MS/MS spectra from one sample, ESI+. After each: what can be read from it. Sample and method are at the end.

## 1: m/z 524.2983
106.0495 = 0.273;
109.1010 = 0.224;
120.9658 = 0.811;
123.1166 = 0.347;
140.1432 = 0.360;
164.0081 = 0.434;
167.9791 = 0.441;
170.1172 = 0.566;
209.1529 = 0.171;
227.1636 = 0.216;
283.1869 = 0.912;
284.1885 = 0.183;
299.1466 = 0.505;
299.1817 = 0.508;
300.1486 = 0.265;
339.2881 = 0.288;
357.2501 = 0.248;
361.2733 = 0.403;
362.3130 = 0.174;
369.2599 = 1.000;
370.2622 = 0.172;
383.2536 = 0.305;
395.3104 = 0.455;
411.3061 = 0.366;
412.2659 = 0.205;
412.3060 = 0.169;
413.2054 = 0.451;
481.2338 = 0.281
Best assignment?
The ion is C24H47NO9P+. A better scan would help confirm this. Eluted at 17.5 min.

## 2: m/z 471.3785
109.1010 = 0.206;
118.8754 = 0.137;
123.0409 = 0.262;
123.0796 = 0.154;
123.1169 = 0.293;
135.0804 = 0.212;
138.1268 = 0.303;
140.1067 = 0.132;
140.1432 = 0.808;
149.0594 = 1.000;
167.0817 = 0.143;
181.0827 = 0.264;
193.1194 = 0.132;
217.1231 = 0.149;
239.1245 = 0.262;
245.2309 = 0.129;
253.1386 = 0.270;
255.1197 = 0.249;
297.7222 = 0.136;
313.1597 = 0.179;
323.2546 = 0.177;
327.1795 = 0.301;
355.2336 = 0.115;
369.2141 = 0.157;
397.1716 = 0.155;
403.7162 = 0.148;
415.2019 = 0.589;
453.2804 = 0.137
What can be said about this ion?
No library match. Formula: undetermined. Fragments with one fitting formula: 140.1432 C9H18N+, 138.1268 C9H16N+, 135.0804 C9H11O+, 123.1169 C9H15+, 109.1010 C8H13+. Eluted at 17.1 min.

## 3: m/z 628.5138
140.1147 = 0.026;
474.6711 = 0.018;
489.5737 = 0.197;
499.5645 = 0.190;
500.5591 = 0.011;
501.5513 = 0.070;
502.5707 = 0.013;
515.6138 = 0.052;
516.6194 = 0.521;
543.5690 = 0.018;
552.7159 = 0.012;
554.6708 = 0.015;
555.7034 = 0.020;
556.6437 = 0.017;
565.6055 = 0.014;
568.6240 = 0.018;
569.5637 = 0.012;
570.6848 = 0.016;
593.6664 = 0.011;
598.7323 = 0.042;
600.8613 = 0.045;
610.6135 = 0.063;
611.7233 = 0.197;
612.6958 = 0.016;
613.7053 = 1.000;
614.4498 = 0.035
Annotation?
Reads as inorganic or metal-containing ion. Eluted at 17.3 min.

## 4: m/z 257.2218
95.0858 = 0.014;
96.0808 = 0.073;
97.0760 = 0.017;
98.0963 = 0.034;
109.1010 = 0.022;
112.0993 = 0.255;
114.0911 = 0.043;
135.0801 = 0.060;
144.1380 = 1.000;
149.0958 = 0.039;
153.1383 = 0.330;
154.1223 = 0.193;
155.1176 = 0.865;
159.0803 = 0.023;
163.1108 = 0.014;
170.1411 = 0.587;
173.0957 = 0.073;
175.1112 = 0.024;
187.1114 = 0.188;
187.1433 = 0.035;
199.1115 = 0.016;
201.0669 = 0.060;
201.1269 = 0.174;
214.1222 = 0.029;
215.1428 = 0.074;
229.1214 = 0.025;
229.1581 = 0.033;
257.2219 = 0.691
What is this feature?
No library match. Ranked ion formulas (unconfirmed): C14H29N2O2+, score 0.30. Fragments with one fitting formula: 153.1383 C9H17N2+, 96.0808 C6H10N+. Eluted at 17.2 min.

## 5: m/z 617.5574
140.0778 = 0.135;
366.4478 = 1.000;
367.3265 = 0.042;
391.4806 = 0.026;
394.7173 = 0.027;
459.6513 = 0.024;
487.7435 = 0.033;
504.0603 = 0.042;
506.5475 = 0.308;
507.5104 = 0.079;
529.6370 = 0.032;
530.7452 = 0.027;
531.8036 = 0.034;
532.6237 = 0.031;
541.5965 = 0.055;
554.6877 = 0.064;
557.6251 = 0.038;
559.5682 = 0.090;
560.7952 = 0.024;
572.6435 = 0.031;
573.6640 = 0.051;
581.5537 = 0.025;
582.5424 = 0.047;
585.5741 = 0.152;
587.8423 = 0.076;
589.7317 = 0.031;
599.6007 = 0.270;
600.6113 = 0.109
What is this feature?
Reads as inorganic or metal-containing ion. Eluted at 17.4 min.

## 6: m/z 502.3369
103.0388 = 1.000 <C4H7O3+>;
121.0645 = 0.193 <C8H9O+>;
133.0856 = 0.053 <C6H13O3+>;
147.0648 = 0.067 <C6H11O4+>;
147.0800 = 0.044 <C10H11O+>;
149.0958 = 0.012;
165.0906 = 0.211 <C10H13O2+>;
191.0920 = 0.013;
191.1027 = 0.011;
209.1167 = 0.124 <C12H17O3+>;
233.1895 = 0.128 <C16H25O+>;
235.1170 = 0.041 <C10H19O6+>;
247.2055 = 0.011;
277.2157 = 0.183 <C18H29O2+>;
291.2313 = 0.015;
321.2415 = 0.012;
359.2059 = 0.014;
361.2728 = 0.020;
373.1847 = 0.066 <C18H29O8+>;
502.3340 = 0.025 <C26H48NO8+ precursor>
Best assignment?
Tentatively CC(C)(C)CC(C)(C)c1ccc(OCCOCCOCCOCCOCCOCC(=O)O)cc1 (C26H44O8, [M+NH4]+). Eluted at 17.2 min.
Candidates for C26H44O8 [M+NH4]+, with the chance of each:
- 68% CC(C)(C)CC(C)(C)c1ccc(OCCOCCOCCOCCOCCOCC(=O)O)cc1
- 5% CCCCCC(C)(C)c1ccc(OCCOCCOCCOCCOCCOCC(=O)O)cc1
- 4% CCCCCCCCc1ccc(OCCOCCOCCOCCOCCOCC(=O)O)cc1
- 23% not listed

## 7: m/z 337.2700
95.0854 = 0.096 <C7H11+>;
97.1011 = 0.039 <C7H13+>;
107.0853 = 0.029 <C8H11+>;
109.1010 = 0.117 <C8H13+>;
121.1009 = 0.058 <C9H13+>;
123.1166 = 0.091 <C9H15+>;
135.0801 = 0.080 <C9H11O+>;
135.1165 = 0.038 <C10H15+>;
137.0958 = 0.047 <C9H13O+>;
137.1321 = 0.046 <C10H17+>;
149.0594 = 0.099 <C9H9O2+>;
149.0956 = 0.049 <C10H13O+>;
149.1321 = 0.040 <C11H17+>;
151.1478 = 0.041 <C11H19+>;
155.1061 = 0.032 <C9H15O2+>;
161.1325 = 0.031 <C12H17+>;
163.1111 = 0.030 <C11H15O+>;
163.1478 = 0.028 <C12H19+>;
179.1428 = 0.028 <C12H19O+>;
191.1791 = 0.051 <C14H23+>;
209.1893 = 0.057 <C14H25O+>;
215.1427 = 0.072;
225.1456 = 0.030;
291.2681 = 0.047 <C20H35O+>;
301.2523 = 0.081 <C21H33O+>;
319.2627 = 0.267 <C21H35O2+>;
319.3107 = 0.049;
337.2722 = 1.000 <C21H37O3+ precursor>
Annotation?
Ion formula probably C21H37O3+. Eluted at 17.5 min.

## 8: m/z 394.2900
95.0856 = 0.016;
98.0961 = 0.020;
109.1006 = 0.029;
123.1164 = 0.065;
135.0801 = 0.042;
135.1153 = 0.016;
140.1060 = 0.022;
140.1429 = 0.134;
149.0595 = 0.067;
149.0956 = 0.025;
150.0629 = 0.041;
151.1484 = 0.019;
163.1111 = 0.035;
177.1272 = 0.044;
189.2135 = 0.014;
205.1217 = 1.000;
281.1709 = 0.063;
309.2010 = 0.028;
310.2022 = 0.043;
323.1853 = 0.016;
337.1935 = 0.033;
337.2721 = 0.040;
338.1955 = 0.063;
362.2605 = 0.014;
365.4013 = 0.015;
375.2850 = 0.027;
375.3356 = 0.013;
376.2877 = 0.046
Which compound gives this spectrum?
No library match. Formula: undetermined. Fragments with one fitting formula: 140.1429 C9H18N+, 123.1164 C9H15+. Eluted at 17.1 min.

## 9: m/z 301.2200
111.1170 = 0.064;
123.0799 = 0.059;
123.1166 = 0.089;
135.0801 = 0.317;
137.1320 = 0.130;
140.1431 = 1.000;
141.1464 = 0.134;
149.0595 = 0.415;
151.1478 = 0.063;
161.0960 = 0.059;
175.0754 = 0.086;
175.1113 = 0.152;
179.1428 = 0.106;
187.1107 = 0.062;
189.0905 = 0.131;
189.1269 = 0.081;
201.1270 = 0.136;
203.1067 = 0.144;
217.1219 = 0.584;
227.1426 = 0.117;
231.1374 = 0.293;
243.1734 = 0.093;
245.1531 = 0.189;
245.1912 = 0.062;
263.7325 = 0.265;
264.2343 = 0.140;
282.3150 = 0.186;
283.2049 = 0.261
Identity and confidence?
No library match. Formula: undetermined. Fragments with one fitting formula: 151.1478 C11H19+, 137.1320 C10H17+, 123.1166 C9H15+, 111.1170 C8H15+. Eluted at 17.3 min.

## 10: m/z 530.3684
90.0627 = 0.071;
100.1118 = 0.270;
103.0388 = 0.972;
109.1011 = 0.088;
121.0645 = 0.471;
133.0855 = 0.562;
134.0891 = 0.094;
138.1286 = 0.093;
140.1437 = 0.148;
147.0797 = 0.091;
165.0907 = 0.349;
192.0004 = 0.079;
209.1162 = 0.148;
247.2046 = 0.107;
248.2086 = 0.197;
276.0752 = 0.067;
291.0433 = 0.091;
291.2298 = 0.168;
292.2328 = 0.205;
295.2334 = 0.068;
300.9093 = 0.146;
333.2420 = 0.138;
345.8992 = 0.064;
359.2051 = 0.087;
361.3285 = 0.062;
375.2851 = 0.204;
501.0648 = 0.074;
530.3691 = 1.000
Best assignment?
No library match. Formula: undetermined. Fragments with one fitting formula: 140.1437 C9H18N+, 109.1011 C8H13+, 103.0388 C4H7O3+, 100.1118 C6H14N+. Eluted at 17.4 min.

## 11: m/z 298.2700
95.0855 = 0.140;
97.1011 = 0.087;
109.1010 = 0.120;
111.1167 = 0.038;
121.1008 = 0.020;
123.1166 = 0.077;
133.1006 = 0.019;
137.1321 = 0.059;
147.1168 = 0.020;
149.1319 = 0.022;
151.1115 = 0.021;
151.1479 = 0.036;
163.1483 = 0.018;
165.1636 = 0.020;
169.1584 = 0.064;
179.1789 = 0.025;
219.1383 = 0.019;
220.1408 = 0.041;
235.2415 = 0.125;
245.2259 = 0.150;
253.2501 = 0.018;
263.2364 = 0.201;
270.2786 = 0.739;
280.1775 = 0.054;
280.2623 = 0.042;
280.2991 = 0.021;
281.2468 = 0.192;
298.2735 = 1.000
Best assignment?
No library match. Formula: undetermined. Fragments with one fitting formula: 97.1011 C7H13+, 95.0855 C7H11+. Eluted at 17.5 min.

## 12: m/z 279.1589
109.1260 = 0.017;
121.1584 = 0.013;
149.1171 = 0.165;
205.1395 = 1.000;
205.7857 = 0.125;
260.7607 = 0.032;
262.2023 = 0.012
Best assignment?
The ion is C16H23O4+. A better scan would help confirm this. Much of the strong signal is not assigned to this ion. Eluted at 17.3 min.

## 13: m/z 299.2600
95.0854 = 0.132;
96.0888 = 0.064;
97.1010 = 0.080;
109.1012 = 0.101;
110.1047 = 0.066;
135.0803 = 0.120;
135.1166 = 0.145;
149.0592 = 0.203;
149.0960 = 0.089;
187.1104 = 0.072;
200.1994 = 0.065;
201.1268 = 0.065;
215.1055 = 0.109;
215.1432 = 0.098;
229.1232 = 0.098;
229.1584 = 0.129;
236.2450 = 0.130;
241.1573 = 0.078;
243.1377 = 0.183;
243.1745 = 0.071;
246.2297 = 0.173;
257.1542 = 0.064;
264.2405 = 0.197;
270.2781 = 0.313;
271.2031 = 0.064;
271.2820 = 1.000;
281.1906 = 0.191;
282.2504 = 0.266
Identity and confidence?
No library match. Formula: undetermined. Fragments with one fitting formula: 109.1012 C8H13+, 97.1010 C7H13+, 95.0854 C7H11+. Eluted at 17.4 min.

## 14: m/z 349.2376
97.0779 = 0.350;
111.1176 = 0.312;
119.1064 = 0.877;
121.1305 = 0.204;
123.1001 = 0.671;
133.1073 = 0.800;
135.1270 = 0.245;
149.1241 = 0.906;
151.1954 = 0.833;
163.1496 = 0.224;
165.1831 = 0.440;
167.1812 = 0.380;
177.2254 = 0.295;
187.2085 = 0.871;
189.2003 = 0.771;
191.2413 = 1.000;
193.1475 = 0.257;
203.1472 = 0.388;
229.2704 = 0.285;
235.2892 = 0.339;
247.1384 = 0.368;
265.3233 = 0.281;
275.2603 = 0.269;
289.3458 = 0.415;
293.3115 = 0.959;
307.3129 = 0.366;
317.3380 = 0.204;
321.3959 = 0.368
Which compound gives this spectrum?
Ion formula probably C21H33O4+. A better scan would help confirm this. Much of the strong signal is not assigned to this ion. Eluted at 17.2 min.

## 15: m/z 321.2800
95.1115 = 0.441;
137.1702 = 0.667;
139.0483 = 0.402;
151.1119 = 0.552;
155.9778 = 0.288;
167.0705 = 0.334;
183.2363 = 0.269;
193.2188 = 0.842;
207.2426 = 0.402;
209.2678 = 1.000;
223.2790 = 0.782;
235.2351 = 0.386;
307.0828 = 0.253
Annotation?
Ion formula probably C21H37O2+. A better scan would help confirm this. Much of the strong signal is not assigned to this ion. Eluted at 17.1 min.

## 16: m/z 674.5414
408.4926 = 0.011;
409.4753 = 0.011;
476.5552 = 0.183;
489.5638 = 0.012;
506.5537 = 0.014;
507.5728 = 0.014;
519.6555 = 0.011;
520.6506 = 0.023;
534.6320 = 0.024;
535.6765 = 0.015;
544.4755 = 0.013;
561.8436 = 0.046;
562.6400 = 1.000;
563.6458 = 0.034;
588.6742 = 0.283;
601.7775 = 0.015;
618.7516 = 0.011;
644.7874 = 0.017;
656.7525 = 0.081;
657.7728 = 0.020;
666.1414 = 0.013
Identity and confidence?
Reads as inorganic or metal-containing ion. Eluted at 17.1 min.

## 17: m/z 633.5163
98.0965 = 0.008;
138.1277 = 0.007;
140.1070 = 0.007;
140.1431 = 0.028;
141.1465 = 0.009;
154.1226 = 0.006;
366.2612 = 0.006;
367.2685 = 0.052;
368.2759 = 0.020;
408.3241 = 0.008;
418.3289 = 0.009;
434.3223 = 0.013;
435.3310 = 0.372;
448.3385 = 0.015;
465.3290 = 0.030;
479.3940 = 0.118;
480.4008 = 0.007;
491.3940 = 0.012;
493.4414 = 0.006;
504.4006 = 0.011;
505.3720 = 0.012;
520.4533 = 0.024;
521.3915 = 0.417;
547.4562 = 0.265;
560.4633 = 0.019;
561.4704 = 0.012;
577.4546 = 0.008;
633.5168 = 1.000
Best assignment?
Reads as inorganic or metal-containing ion. A better scan would help confirm this. Eluted at 17.6 min.

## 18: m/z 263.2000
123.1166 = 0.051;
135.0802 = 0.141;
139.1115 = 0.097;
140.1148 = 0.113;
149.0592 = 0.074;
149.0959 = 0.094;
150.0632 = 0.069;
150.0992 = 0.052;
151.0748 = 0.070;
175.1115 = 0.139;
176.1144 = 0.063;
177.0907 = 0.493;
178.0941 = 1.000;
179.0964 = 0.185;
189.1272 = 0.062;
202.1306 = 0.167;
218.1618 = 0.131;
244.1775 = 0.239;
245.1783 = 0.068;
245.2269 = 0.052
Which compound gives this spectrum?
Ion formula probably C17H27O2+. Eluted at 17.3 min.

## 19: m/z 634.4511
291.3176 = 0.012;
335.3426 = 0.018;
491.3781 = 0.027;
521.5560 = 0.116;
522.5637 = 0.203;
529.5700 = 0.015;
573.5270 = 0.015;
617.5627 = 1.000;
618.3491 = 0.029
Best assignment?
The ion is C33H64NO10+. A better scan would help confirm this. Much of the strong signal is not assigned to this ion. Eluted at 17.1 min.

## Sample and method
Organism or sample type: Homo sapiens
Instrument: LTQ Orbitrap Velos
Material: primary human airway epithelial cells
Method: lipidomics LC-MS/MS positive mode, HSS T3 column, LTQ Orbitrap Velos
Treatment: mock infection
Time: 12 h
Title: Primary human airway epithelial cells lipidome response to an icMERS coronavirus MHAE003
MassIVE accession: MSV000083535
